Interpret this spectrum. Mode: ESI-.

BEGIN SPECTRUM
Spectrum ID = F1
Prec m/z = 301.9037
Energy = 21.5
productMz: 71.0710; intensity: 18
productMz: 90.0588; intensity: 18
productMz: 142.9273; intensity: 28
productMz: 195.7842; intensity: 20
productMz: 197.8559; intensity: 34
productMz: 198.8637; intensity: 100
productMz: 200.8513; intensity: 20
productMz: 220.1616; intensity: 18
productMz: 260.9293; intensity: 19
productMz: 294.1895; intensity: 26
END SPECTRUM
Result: Reads as inorganic or metal-containing ion. (p = 0.80). RT 230 s.

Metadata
Species: Solanum lycopersicum
MS platform: Thermo Q Exactive Plus Orbitrap
Study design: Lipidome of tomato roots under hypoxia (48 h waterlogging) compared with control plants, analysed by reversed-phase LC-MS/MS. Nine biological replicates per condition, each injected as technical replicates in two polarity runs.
Material: roots
Method: C30 reversed phase, negative mode
Strain: Moneymaker
Extract: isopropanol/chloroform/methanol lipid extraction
Treatment: control (no waterlogging)
Title: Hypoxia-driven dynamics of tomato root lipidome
